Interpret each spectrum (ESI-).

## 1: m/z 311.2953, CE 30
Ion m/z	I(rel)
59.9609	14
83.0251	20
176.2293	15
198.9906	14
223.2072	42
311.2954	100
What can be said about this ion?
Tentative composition C20H39O2-. The spectrum may be mixed. Retention 23.2 min.

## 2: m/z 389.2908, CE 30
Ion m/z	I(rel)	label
59.0138	100	C2H3O2-
61.9883	1
143.9914	4
What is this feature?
Tentative composition C21H41O6-. The spectrum may be mixed. Retention 23.2 min.

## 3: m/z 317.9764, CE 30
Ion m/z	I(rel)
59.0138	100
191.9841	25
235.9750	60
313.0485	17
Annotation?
Reads as salt cluster ion (C6H11NO8PNaK-). A better scan would help confirm this. Retention 23.2 min.

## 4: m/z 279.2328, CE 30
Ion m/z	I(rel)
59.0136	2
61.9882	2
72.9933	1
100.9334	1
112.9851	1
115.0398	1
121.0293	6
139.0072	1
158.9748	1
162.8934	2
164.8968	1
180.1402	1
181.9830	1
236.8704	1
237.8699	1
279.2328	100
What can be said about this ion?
Composition C18H31O2-; not identified further. Retention 23.2 min.

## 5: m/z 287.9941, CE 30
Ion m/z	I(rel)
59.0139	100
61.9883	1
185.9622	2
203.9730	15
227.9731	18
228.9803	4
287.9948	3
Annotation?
Formula candidates: C8H8N3O5P2- (score 0.64, explains 91%). If right, neutral C8H9N3O5P2, [M-H]-. Assuming C8H8N3O5P2-: main product ions: 227.9731 C6H4N3O3P2-, 203.9730 C4H4N3O3P2-, 59.0139 C2H3O2-. Precursor loses C2H4O2 to 227.9731. Retention 23.2 min.

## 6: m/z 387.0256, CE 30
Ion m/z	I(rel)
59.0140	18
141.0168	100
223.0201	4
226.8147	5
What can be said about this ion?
Reads as salt cluster ion (C10H15O10Na4-). Retention 23.2 min.

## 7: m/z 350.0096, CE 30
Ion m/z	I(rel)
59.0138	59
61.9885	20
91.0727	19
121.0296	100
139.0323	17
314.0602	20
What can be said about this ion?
Formula candidates: C15H10Cl2N3O3- (score 0.08, explains 75%). Retention 23.2 min.

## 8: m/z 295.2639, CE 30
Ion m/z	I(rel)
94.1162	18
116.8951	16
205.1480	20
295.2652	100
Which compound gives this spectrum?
Tentative composition C19H35O2-. A better scan would help confirm this. Retention 23.2 min.

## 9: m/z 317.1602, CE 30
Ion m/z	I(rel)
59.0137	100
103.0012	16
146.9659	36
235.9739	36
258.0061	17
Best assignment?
Tentative composition C15H25O7-. Another ion of the same compound would help confirm this. Some main peaks are unassigned, so the spectrum may be mixed. The spectrum may be mixed. Retention 23.2 min.

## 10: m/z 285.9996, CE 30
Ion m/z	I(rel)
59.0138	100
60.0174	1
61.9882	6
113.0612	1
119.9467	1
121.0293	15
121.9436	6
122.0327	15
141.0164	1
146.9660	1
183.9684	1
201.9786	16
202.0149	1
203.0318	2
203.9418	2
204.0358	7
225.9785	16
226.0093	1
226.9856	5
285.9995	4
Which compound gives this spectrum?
Formula candidates: C6H10ClN3O6P- (score 0.12, explains 62%); C7H10Cl2N3O5- (score 0.10, explains 62%). Precursor loses C2H4O2 to 225.9785. Retention 23.2 min.

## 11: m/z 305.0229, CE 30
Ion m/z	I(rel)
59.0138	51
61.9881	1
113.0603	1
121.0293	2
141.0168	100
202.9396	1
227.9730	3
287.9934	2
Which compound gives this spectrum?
Reads as salt cluster ion (C8H12O8Na3-). Retention 23.2 min.

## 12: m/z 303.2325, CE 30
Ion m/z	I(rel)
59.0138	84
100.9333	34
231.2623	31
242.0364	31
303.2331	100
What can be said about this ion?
Composition C20H31O2-; not identified further. A better scan would help confirm this. The spectrum may be mixed. Retention 23.2 min.

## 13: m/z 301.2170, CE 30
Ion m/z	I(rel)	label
59.0139	16	C2H3O2-
121.0294	100	C7H5O2-
216.0211	9
301.2145	21	precursor
Identity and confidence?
C20H29O2-; most likely C20H30O2 as [M-H]-. No structure assigned. The spectrum may be mixed. Retention 23.2 min.

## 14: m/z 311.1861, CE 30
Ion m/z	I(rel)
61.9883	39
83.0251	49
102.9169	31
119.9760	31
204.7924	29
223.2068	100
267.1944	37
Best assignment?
Tentative composition C17H27O5-. A better scan would help confirm this. The spectrum may be mixed. Retention 23.2 min.

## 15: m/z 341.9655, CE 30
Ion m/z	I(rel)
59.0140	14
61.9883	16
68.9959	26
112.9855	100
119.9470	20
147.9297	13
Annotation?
Reads as inorganic or metal-containing ion. A better scan would help confirm this. Retention 23.2 min.

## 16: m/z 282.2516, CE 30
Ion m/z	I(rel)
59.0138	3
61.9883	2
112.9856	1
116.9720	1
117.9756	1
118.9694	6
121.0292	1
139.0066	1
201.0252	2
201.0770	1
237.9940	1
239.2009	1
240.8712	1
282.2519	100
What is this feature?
Tentative composition C18H33O2-. What was isolated is the M+1 isotope of that ion. Retention 23.2 min.

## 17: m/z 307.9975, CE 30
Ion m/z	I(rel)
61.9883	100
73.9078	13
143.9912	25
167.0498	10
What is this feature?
Reads as salt cluster ion (C6H9NO9Na3-). Retention 23.2 min.

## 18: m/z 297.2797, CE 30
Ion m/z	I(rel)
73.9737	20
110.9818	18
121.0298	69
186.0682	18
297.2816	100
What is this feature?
Tentative composition C19H37O2-. The spectrum may be mixed. Retention 23.2 min.

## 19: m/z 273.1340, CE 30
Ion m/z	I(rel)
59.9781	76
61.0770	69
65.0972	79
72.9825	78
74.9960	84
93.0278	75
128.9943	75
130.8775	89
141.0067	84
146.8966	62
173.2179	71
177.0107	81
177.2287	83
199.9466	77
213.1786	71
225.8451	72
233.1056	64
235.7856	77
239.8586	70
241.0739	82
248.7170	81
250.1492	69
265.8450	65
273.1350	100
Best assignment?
Tentative composition C13H21O6-. A better scan would help confirm this. Some main peaks are unassigned, so the spectrum may be mixed. Retention 23.2 min.

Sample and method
Sample origin: Caenorhabditis elegans
Instrument: Thermo Orbitrap ID-X Tribrid
Study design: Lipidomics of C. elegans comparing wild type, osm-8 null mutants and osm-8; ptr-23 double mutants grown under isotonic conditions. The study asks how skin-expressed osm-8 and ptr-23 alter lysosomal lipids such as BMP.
Medium: NGM plates with OP50, 51 mM NaCl
Time: day 1 adult
Genotype: osm-8(dr170) mutant
Material: whole worms (day 1 adults)
Method: negative mode lipidomics, C18
Title: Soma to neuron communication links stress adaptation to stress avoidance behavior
